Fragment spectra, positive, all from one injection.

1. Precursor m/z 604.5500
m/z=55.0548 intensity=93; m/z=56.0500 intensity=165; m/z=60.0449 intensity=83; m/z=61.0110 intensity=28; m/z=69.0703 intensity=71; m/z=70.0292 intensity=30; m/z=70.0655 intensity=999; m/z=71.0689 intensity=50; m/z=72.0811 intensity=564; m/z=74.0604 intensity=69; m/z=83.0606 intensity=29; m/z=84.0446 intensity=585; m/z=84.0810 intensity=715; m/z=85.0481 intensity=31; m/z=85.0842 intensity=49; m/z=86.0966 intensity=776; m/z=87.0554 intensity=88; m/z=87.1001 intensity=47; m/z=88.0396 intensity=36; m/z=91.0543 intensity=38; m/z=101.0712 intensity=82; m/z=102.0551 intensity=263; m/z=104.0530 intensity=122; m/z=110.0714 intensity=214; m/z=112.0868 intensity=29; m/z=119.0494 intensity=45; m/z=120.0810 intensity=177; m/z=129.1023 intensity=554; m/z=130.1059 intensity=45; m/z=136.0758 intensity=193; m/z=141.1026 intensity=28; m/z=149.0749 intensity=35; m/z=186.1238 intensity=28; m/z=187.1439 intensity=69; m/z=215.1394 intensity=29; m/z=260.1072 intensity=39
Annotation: By mass alone: 136.0758 C8H10NO+, 129.1023 C6H13N2O+, 120.0810 C8H10N+, 110.0714 C5H8N3+, 102.0551 C4H8NO2+, 101.0712 C4H9N2O+, 87.0554 C3H7N2O+, 86.0966 C5H12N+, 84.0810 C5H10N+, 84.0446 C4H6NO+, 74.0604 C3H8NO+, 72.0811 C4H10N+, 70.0655 C4H8N+, 69.0703 C5H9+, 60.0449 C2H6NO+, 56.0500 C3H6N+, 55.0548 C4H7+. Tentative formulas, best first: C35H74NO6+ (score 0.38, explains 73%). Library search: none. RT 3.7 min.

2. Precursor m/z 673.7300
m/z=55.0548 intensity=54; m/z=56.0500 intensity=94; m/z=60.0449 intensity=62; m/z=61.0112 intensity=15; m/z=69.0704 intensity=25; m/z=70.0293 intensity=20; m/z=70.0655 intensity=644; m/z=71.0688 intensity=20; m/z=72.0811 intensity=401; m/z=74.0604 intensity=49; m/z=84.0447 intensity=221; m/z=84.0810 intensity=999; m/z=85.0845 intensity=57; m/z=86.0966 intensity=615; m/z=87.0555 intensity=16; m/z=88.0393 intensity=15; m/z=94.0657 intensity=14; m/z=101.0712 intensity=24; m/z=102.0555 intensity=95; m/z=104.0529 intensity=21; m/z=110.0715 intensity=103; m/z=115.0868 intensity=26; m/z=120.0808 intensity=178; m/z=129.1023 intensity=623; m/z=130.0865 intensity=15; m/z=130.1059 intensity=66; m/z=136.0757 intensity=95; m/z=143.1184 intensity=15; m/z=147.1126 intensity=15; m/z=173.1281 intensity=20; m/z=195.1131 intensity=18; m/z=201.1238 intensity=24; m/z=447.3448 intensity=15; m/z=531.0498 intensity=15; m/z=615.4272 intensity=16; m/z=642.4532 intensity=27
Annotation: By mass alone: 136.0757 C8H10NO+, 129.1023 C6H13N2O+, 120.0808 C8H10N+, 110.0715 C5H8N3+, 102.0555 C4H8NO2+, 86.0966 C5H12N+, 84.0810 C5H10N+, 84.0447 C4H6NO+, 72.0811 C4H10N+, 70.0655 C4H8N+, 60.0449 C2H6NO+, 56.0500 C3H6N+, 55.0548 C4H7+. Formula: undetermined. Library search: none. RT 3.5 min.

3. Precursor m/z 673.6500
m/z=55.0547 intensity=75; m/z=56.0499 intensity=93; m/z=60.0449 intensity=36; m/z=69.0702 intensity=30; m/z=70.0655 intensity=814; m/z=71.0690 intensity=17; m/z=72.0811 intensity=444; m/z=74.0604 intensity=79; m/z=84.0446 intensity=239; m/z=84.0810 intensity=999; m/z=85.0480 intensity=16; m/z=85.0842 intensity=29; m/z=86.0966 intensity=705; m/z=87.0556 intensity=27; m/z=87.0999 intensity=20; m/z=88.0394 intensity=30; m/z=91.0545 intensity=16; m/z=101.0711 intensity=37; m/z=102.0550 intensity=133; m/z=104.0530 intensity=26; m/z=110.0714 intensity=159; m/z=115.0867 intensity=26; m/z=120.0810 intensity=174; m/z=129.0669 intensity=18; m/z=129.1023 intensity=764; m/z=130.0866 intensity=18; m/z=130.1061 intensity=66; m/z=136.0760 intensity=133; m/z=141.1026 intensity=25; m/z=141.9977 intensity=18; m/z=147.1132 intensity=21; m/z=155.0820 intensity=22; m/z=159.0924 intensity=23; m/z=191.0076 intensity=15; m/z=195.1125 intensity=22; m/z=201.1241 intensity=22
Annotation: By mass alone: 136.0760 C8H10NO+, 129.1023 C6H13N2O+, 120.0810 C8H10N+, 110.0714 C5H8N3+, 102.0550 C4H8NO2+, 86.0966 C5H12N+, 84.0810 C5H10N+, 84.0446 C4H6NO+, 74.0604 C3H8NO+, 72.0811 C4H10N+, 70.0655 C4H8N+, 56.0499 C3H6N+, 55.0547 C4H7+. Formula: undetermined. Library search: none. RT 3.4 min.

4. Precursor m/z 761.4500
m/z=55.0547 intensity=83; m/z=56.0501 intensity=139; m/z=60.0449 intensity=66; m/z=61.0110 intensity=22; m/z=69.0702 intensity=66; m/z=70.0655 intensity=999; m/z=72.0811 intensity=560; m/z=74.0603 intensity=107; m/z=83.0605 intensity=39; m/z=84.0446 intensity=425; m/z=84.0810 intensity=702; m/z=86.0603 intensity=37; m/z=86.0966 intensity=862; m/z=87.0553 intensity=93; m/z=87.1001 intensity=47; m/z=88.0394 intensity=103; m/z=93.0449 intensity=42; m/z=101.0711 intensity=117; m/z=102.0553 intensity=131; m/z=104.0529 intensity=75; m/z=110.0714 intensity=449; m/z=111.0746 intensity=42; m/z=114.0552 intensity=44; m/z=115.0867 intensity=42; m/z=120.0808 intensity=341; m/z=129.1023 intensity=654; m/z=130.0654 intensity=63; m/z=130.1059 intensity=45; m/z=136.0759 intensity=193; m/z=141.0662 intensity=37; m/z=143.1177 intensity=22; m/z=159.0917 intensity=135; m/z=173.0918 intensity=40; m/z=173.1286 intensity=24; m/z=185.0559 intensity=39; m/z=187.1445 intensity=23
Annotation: By mass alone: 159.0917 C10H11N2+, 136.0759 C8H10NO+, 130.0654 C9H8N+, 129.1023 C6H13N2O+, 120.0808 C8H10N+, 110.0714 C5H8N3+, 102.0553 C4H8NO2+, 101.0711 C4H9N2O+, 88.0394 C3H6NO2+, 87.0553 C3H7N2O+, 86.0966 C5H12N+, 84.0810 C5H10N+, 84.0446 C4H6NO+, 74.0603 C3H8NO+, 72.0811 C4H10N+, 70.0655 C4H8N+, 69.0702 C5H9+, 60.0449 C2H6NO+, 56.0501 C3H6N+, 55.0547 C4H7+. Formula: undetermined. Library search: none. RT 4.1 min.

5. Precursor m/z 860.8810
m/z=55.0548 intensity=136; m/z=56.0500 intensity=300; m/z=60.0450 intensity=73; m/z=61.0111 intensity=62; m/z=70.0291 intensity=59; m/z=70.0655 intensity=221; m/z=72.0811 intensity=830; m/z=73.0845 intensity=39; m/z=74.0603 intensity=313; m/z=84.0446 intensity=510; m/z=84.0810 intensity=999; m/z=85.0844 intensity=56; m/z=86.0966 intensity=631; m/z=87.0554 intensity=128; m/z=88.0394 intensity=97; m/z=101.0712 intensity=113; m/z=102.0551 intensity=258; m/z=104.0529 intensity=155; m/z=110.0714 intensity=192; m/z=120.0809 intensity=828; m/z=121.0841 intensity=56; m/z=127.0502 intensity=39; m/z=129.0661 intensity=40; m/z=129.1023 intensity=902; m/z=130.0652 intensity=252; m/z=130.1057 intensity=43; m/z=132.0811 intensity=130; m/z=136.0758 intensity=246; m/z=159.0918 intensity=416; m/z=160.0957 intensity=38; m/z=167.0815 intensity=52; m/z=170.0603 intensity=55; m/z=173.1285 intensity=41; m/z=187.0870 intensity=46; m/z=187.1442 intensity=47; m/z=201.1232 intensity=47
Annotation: By mass alone: 167.0815 C8H11N2O2+, 159.0918 C10H11N2+, 136.0758 C8H10NO+, 132.0811 C9H10N+, 130.0652 C9H8N+, 129.1023 C6H13N2O+, 120.0809 C8H10N+, 110.0714 C5H8N3+, 102.0551 C4H8NO2+, 101.0712 C4H9N2O+, 88.0394 C3H6NO2+, 87.0554 C3H7N2O+, 86.0966 C5H12N+, 84.0810 C5H10N+, 84.0446 C4H6NO+, 74.0603 C3H8NO+, 72.0811 C4H10N+, 70.0655 C4H8N+, 70.0291 C3H4NO+, 60.0450 C2H6NO+, 56.0500 C3H6N+, 55.0548 C4H7+. Formula: undetermined. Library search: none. RT 3.9 min.

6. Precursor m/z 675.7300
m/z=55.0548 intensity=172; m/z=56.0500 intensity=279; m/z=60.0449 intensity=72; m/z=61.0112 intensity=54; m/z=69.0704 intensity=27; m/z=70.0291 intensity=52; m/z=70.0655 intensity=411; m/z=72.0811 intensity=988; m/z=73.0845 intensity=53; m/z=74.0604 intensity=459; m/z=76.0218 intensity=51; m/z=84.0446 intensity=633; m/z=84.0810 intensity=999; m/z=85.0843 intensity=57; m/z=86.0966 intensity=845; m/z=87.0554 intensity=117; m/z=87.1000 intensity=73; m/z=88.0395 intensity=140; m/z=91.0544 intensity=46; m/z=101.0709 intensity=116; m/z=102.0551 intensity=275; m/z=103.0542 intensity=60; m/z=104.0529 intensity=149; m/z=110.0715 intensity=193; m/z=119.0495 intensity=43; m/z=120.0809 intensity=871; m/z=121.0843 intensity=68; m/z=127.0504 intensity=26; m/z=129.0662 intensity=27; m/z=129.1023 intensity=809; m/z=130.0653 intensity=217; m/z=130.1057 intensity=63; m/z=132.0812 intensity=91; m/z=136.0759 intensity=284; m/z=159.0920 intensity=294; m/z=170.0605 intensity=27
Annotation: By mass alone: 159.0920 C10H11N2+, 136.0759 C8H10NO+, 132.0812 C9H10N+, 130.0653 C9H8N+, 129.1023 C6H13N2O+, 120.0809 C8H10N+, 110.0715 C5H8N3+, 103.0542 C8H7+, 102.0551 C4H8NO2+, 101.0709 C4H9N2O+, 88.0395 C3H6NO2+, 87.0554 C3H7N2O+, 86.0966 C5H12N+, 84.0810 C5H10N+, 84.0446 C4H6NO+, 74.0604 C3H8NO+, 72.0811 C4H10N+, 70.0655 C4H8N+, 70.0291 C3H4NO+, 60.0449 C2H6NO+, 56.0500 C3H6N+, 55.0548 C4H7+. Formula: undetermined. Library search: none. RT 3.9 min.

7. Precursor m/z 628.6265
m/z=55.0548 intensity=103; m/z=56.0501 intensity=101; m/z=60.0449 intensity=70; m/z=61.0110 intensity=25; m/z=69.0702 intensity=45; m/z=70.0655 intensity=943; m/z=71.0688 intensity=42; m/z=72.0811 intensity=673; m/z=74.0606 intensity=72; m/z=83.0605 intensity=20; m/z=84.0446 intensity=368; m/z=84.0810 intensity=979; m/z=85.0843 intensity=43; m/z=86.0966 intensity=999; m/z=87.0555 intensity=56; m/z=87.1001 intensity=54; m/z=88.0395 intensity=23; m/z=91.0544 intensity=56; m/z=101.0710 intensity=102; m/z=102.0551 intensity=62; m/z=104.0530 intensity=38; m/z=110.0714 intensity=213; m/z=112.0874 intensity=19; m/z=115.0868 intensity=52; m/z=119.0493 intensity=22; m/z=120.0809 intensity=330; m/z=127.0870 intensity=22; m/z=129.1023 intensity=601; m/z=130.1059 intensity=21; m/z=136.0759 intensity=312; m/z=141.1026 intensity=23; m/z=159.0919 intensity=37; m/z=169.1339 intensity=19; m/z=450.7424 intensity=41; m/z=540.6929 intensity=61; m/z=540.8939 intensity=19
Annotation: By mass alone: 136.0759 C8H10NO+, 129.1023 C6H13N2O+, 120.0809 C8H10N+, 115.0868 C5H11N2O+, 110.0714 C5H8N3+, 102.0551 C4H8NO2+, 101.0710 C4H9N2O+, 91.0544 C7H7+, 87.0555 C3H7N2O+, 86.0966 C5H12N+, 84.0810 C5H10N+, 84.0446 C4H6NO+, 74.0606 C3H8NO+, 72.0811 C4H10N+, 70.0655 C4H8N+, 60.0449 C2H6NO+, 56.0501 C3H6N+, 55.0548 C4H7+. Formula: undetermined. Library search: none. RT 4.0 min.

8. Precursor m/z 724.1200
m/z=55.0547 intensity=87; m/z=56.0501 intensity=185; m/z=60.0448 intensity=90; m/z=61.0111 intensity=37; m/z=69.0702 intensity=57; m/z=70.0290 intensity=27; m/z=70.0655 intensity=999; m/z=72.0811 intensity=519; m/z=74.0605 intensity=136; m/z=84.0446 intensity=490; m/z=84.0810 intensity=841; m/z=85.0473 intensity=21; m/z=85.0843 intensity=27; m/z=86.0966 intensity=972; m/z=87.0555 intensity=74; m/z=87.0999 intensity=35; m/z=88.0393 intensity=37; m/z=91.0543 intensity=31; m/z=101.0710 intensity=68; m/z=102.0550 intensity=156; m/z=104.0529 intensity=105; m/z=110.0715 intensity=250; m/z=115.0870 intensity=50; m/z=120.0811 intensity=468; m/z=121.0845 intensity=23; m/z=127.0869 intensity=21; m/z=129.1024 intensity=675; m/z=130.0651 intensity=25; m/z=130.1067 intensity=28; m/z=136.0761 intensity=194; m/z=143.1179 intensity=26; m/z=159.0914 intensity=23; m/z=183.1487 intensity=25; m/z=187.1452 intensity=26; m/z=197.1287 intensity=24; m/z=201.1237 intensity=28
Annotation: By mass alone: 136.0761 C8H10NO+, 129.1024 C6H13N2O+, 120.0811 C8H10N+, 115.0870 C5H11N2O+, 110.0715 C5H8N3+, 102.0550 C4H8NO2+, 101.0710 C4H9N2O+, 87.0555 C3H7N2O+, 86.0966 C5H12N+, 84.0810 C5H10N+, 84.0446 C4H6NO+, 74.0605 C3H8NO+, 72.0811 C4H10N+, 70.0655 C4H8N+, 69.0702 C5H9+, 60.0448 C2H6NO+, 56.0501 C3H6N+, 55.0547 C4H7+. Formula: undetermined. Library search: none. RT 4.0 min.

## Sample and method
Source: Mus musculus
Mass spectrometer: Q Exactive
Study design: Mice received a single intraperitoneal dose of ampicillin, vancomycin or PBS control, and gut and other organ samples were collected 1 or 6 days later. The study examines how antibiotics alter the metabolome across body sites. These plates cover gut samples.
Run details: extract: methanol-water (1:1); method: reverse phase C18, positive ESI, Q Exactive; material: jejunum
Study: ABX 3D Mouse Plates 1-16
